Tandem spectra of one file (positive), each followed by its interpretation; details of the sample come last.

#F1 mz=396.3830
above 30% of base peak: 310.346 [C21H44N+ (C4H6O2 lost)] 394.404
10-30%: 244.263 [C15H34NO+] 272.293 311.349 328.356 [C21H46NO+ (C4H4O lost)] 354.374 [C23H48NO+ (C2H2O lost)]
below 10%: 95.089 159.118 184.211 245.268 254.284 283.071 296.329 308.338 310.062 312.353 324.321 326.373 327.379 336.362 [C23H46N+ (C2H4O2 lost)] 337.360 338.380 [C23H48N+ (C2H2O2 lost)] 340.358 [C22H46NO+ (C3H4O lost)] 355.383
Annotation: Best ion formula, uncertain: C25H50NO2+. Retention 9.7 min.

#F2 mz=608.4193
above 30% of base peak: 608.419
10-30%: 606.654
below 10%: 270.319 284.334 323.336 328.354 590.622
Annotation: Best ion formula, uncertain: C36H60NNaO3P+. Another ion of the same compound would help confirm this. Retention 9.7 min.

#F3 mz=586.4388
above 30% of base peak: 418.248 474.313 [C28H45NO3P+]
10-30%: 362.193 419.254 475.309 530.377 [C32H53NO3P+ (C4H8 lost)]
below 10%: 96.095 136.069 161.096 173.131 174.097 185.131 217.133 226.097 252.238 279.091 297.296 306.124 [C16H21NO3P+] 313.345 314.310 323.019 342.094 343.211 412.988 427.251 428.283 474.241 476.329 [C28H47NO3P+] 531.391 532.375 539.487 558.024 583.447 583.497 584.424 584.636
Annotation: C36H61NO3P+; most likely C36H60NO3P as [M+H]+. No structure assigned. Class: Benzene and substituted derivatives. A better scan would help confirm this. Retention 9.7 min.
Possible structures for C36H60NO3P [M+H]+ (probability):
  CCCCN(CCCC)P(=O)(Oc1ccc(C(C)(C)C)cc1C(C)(C)C)Oc1ccc(C(C)(C)C)cc1C(C)(C)C (in silico): 0.09
  CC(C)(C)c1cc(C(C)(C)C)c(OP(N)(=O)Oc2c(C(C)(C)C)cc(C(C)(C)C)cc2C(C)(C)C)c(C(C)(C)C)c1 (in silico): 0.03
  something else: 0.88

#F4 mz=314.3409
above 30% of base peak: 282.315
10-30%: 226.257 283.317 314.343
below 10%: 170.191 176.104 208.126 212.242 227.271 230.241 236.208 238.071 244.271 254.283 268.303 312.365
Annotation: Losses from the precursor: CH4O to 282.315. Tentative formulas, best first: C20H44NO+ (score 0.15, explains 28%). Retention 9.7 min.

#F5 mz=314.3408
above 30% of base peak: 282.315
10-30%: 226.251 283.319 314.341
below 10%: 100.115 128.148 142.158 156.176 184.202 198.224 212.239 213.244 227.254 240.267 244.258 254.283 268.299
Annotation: Losses from the precursor: CH4O to 282.315. Tentative formulas, best first: C20H44NO+ (score 0.58, explains 40%). The first would be C20H43NO as [M+H]+. Under C20H44NO+: fragment formulas: 282.315 C19H40N+, 212.239 C14H30N+. Retention 9.7 min.

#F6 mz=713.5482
above 30% of base peak: 433.307 [C28H42NaO2+] 713.547 [precursor]
10-30%: 434.309
below 10%: 435.319 474.377 497.280 669.439 670.443 695.539
Annotation: Best ion formula, uncertain: C46H74NaO4+. Class: Steroids and steroid derivatives. Retention 9.8 min.
Possible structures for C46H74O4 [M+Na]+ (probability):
  CCCCCC=CCC=CCCCCCCCC(=O)OC1CCC2(C)C3CCC4(C)C(C(C)C=CC(C)C(C)C)CCC4C34C=CC2(C1)OO4: 0.30
  Erinarol B, CCCCCC=CCC=CCCCCCCCC(=O)OC1C2=C3CCC(C(C)C=CC(C)C(C)C)C3(C)CCC2C2(C)CCC(O)CC23OC13: 0.06
  CCCCCC=CCC=CCCCCCCCC(=O)OC1CCC2(C)C3CCC4(C)C(CCC4C(C)C=CC(C)C(C)C)C3=CC(=O)C2(O)C1 (in silico): 0.03
  something else: 0.61

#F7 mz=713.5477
above 30% of base peak: 433.307 [C28H42NaO2+] 713.547 [precursor]
10-30%: 434.309
below 10%: 435.318 451.314 695.534
Annotation: Best ion formula, uncertain: C46H74NaO4+. Class: Steroids and steroid derivatives. Retention 9.8 min.
Possible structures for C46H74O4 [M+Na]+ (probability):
  CCCCCC=CCC=CCCCCCCCC(=O)OC1CCC2(C)C3CCC4(C)C(C(C)C=CC(C)C(C)C)CCC4C34C=CC2(C1)OO4: 0.30
  Erinarol B, CCCCCC=CCC=CCCCCCCCC(=O)OC1C2=C3CCC(C(C)C=CC(C)C(C)C)C3(C)CCC2C2(C)CCC(O)CC23OC13: 0.06
  CCCCCC=CCC=CCCCCCCCC(=O)OC1CCC2(C)C3CCC4(C)C(CCC4C(C)C=CC(C)C(C)C)C3=CC(=O)C2(O)C1 (in silico): 0.03
  something else: 0.61

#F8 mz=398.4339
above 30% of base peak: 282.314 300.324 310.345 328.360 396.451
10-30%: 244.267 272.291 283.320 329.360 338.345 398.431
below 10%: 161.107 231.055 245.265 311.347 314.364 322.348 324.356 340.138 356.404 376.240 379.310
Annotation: Best ion formula, uncertain: C26H56NO+. A better scan would help confirm this. Retention 9.9 min.

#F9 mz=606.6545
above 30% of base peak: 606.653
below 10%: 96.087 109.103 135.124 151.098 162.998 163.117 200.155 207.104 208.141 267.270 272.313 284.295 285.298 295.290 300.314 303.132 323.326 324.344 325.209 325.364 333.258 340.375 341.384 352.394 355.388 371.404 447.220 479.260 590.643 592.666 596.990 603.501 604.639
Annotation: Reads as siloxane background ion. A better scan would help confirm this. Retention 9.9 min.

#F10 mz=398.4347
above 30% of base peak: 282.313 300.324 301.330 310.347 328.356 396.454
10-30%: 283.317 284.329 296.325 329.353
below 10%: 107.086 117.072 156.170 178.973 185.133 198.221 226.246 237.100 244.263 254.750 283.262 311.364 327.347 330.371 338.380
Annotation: Best ion formula, uncertain: C26H56NO+. A better scan would help confirm this. Retention 9.9 min.

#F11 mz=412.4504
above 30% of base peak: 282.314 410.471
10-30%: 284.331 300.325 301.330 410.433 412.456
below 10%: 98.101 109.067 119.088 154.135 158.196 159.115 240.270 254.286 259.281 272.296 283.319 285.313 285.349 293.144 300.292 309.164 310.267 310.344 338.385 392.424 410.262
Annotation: Best ion formula, uncertain: C27H58NO+. A better scan would help confirm this. Retention 9.9 min.

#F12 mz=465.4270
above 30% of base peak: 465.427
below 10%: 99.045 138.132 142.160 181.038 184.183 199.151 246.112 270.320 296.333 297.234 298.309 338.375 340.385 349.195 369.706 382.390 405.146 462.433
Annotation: Low-mass fragments fit 142.160 C9H20N+, 99.045 C5H7O2+. Retention 9.9 min.

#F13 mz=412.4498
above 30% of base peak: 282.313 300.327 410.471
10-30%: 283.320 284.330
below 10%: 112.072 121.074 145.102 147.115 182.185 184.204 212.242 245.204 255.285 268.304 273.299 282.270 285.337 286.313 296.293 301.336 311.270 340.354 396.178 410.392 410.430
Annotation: The ion is C27H58NO+. A better scan would help confirm this. Retention 9.9 min.

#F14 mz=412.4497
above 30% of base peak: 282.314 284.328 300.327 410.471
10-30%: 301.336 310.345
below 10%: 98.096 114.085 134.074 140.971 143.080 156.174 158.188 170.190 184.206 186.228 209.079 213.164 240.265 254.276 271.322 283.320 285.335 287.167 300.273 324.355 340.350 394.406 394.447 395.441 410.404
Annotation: The ion is C27H58NO+. A better scan would help confirm this. Retention 10.0 min.

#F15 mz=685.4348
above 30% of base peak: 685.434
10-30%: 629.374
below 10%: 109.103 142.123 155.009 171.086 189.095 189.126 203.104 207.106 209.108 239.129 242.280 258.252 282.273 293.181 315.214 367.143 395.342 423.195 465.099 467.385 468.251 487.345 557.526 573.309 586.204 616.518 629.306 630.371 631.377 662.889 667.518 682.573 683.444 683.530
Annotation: Losses from the precursor: C4H8 to 629.374. Low-mass fragments fit 142.123 C8H16NO+. Retention 10.0 min.

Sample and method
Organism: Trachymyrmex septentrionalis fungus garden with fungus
Acquired on: maXis
Extract: dichloromethane-methanol 2:1
Method: C18 reverse phase, ESI positive, maXis Q-TOF
Strain: JKS1884
Material: fungus garden
Project: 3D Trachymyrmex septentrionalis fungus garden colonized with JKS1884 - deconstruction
